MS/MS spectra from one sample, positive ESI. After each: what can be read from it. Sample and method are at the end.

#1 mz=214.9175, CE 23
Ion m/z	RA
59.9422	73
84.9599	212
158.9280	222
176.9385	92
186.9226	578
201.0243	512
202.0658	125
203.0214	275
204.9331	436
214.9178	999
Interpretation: Likely inorganic or metal-containing ion. RT = 2.6 min

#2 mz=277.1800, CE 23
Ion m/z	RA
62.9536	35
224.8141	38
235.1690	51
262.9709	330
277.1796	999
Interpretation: Ion formula probably C17H25O3+. This scan alone may not settle the call. The spectrum may be mixed. RT = 2.6 min

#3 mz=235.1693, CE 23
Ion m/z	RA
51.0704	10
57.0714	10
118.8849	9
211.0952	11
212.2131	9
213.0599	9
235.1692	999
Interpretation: Ion formula probably C15H23O2+. This scan alone may not settle the call. RT = 2.6 min

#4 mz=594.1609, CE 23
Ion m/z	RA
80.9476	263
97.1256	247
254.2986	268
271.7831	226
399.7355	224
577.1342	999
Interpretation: Ion formula probably C30H28NO12+. This scan alone may not settle the call. Some main peaks are unassigned, so the spectrum may be mixed. RT = 2.6 min

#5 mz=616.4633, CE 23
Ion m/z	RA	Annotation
117.0910	999	C6H13O2+
131.1356	82
175.1327	767	C9H19O3+
233.1749	321	C12H25O4+
599.4387	135
Interpretation: Tentatively PPG (10), CC(O)COC(C)COC(C)COC(C)COC(C)COC(C)COC(C)COC(C)COC(C)COC(C)CO or a related isomer (C30H62O11, [M+NH4]+). Likely class: Organooxygen compounds. RT = 2.6 min.
Possible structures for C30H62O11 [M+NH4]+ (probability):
PPG (10), CC(O)COC(C)COC(C)COC(C)COC(C)COC(C)COC(C)COC(C)COC(C)COC(C)CO: 42%
something else: 58%

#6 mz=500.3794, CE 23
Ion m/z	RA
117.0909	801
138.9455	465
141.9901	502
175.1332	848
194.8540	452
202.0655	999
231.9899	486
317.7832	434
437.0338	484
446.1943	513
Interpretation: Ion formula probably C24H54NO9+. RT = 2.6 min

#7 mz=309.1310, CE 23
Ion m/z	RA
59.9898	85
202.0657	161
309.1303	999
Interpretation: Ion formula probably C14H22NaO6+. This ion alone may not settle the call. RT = 2.6 min

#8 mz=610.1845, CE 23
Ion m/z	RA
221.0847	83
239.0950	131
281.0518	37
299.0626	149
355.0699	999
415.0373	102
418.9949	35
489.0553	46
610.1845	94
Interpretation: Likely siloxane background ion. RT = 2.6 min

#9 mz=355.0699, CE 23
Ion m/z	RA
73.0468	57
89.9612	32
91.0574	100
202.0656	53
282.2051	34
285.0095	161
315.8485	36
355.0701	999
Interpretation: Likely siloxane background ion. RT = 2.6 min

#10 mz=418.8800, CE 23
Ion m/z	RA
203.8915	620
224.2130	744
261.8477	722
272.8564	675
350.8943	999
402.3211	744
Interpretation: Likely inorganic or metal-containing ion. The spectrum may be mixed. RT = 2.6 min

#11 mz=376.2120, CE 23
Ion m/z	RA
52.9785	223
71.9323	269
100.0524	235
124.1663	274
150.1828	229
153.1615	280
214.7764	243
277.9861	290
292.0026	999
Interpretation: Ion formula probably C21H30NO5+. This ion alone may not settle the call. Some main peaks are unassigned, so the spectrum may be mixed. RT = 2.6 min

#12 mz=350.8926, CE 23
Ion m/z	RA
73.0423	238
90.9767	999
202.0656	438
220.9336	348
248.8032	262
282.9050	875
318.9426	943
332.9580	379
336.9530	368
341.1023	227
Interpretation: Likely inorganic or metal-containing ion. RT = 2.6 min

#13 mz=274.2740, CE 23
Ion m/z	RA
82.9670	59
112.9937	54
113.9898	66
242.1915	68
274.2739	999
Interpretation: Ion formula probably C16H36NO2+. The spectrum may be mixed. RT = 2.6 min

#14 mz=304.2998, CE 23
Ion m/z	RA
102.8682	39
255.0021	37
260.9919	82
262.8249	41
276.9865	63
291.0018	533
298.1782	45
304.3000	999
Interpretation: Ion formula probably C21H38N+. RT = 2.6 min

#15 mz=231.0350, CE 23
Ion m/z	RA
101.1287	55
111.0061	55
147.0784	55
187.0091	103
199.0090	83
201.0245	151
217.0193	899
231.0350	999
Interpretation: Likely metal adduct ion. RT = 2.6 min

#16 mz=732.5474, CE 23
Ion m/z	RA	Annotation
80.9480	218
101.0960	118	C6H13O+
115.0756	131	C6H11O2+
117.0909	999	C6H13O2+
175.1332	661	C9H19O3+
233.1753	240	C12H25O4+
309.1874	98
350.7673	96
355.2526	95
574.4079	111
Interpretation: [M+NH4]+ of C36H74O13, probably PPG (12), CC(O)COC(C)COC(C)COC(C)COC(C)COC(C)COC(C)COC(C)COC(C)COC(C)COC(C)COC(C)CO. Likely class: Organooxygen compounds. RT = 2.6 min.
Possible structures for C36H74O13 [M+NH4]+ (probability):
PPG (12), CC(O)COC(C)COC(C)COC(C)COC(C)COC(C)COC(C)COC(C)COC(C)COC(C)COC(C)COC(C)CO: 86%
something else: 14%

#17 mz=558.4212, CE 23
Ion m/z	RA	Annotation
59.0492	565	C3H7O+
59.9724	208
62.9755	207
80.1147	189
106.1425	201
117.0910	999	C6H13O2+
175.1328	543	C9H19O3+
224.8291	207
307.8699	202
Interpretation: [M+NH4]+ of C27H56O10; best candidate, uncertain: PPG (9), CC(O)COC(C)COC(C)COC(C)COC(C)COC(C)COC(C)COC(C)COC(C)CO. Likely class: Organooxygen compounds. This scan alone may not settle the call. RT = 2.6 min.
Possible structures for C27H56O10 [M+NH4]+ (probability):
PPG (9), CC(O)COC(C)COC(C)COC(C)COC(C)COC(C)COC(C)COC(C)COC(C)CO: 65%
something else: 35%

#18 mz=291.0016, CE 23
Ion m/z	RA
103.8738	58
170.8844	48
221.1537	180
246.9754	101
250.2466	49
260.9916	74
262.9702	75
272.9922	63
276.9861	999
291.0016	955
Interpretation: Likely inorganic or metal-containing ion. This scan alone may not settle the call. The spectrum may be mixed. RT = 2.6 min

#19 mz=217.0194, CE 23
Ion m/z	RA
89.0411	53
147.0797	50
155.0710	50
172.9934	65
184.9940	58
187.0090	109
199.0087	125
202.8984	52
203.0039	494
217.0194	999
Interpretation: Candidate ion formulas, none certain: C8H10ClN2OS+ 0.47. Losses from the precursor: H2O to 199.0087, CH2O to 187.0090, CH4O to 184.9940. RT = 2.6 min

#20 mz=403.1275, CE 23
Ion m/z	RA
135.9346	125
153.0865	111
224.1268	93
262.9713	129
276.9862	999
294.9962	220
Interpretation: Likely metal adduct ion. RT = 2.7 min

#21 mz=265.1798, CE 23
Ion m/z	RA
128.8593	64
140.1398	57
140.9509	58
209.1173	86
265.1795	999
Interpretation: Ion formula probably C16H25O3+. The spectrum may be mixed. RT = 2.7 min

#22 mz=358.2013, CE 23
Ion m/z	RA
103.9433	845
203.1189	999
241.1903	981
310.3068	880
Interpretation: Ion formula probably C21H28NO4+. This scan alone may not settle the call. RT = 2.7 min

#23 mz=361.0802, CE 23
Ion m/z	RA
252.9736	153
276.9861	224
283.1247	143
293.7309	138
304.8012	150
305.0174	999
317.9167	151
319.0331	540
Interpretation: Likely metal adduct ion. This scan alone may not settle the call. RT = 2.7 min

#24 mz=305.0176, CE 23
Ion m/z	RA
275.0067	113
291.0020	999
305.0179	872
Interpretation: Likely metal adduct ion. This scan alone may not settle the call. The spectrum may be mixed. RT = 2.7 min

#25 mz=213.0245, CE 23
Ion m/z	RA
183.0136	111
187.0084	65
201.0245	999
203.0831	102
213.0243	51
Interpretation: Candidate ion formulas, none certain: C9H10ClN2S+ 0.09. Losses from the precursor: CH2O to 183.0136. RT = 2.7 min

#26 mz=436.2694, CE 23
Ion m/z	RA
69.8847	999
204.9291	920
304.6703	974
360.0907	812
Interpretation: Ion formula probably C24H38NO6+. Some main peaks are unassigned, so the spectrum may be mixed. RT = 2.7 min

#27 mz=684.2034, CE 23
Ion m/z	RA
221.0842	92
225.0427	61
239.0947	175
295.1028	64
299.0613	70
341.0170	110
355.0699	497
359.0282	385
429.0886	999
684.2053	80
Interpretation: Likely siloxane background ion. RT = 2.7 min

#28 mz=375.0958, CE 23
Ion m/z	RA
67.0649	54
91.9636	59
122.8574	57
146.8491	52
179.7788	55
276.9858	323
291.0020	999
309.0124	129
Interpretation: Candidate ion formulas, none certain: C20H24BrO2+ 0.12. RT = 2.7 min

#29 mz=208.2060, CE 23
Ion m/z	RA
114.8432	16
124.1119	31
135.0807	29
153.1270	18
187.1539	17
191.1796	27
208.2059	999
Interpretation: C14H26N+; most likely C14H25N as [M+H]+. No structure assigned. RT = 2.7 min

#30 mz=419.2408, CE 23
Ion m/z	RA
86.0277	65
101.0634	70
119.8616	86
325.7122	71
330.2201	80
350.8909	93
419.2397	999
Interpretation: Ion formula probably C22H36NaO6+. This ion alone may not settle the call. The spectrum may be mixed. RT = 2.7 min

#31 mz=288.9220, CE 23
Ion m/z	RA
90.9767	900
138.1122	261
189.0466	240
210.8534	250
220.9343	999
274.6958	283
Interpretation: Likely inorganic or metal-containing ion. RT = 2.7 min

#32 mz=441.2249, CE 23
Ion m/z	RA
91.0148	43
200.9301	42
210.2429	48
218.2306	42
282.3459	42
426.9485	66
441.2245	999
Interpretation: Ion formula probably C24H34NaO6+. This scan alone may not settle the call. RT = 2.7 min

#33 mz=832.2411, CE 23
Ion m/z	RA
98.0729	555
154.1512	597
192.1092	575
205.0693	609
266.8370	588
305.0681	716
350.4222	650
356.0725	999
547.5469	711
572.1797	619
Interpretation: Likely siloxane background ion. This scan alone may not settle the call. RT = 2.7 min

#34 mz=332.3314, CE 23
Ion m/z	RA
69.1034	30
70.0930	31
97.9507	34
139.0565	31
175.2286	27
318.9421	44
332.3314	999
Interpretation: Composition C23H42N+; not identified further. This scan alone may not settle the call. The spectrum may be mixed. RT = 2.7 min

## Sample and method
Sample origin: Homo sapiens
Acquired on: Thermo Orbitrap Exploris 240
Study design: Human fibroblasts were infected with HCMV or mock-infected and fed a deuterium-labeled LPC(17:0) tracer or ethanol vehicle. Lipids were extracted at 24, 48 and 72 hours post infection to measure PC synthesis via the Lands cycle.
Run details: treatment: mock infection; material: cultured fibroblast cells; strain: HFF-hTERT fibroblasts; time: 72 hours post infection; sample source: Primary human fibroblast cells (HFF)
Study: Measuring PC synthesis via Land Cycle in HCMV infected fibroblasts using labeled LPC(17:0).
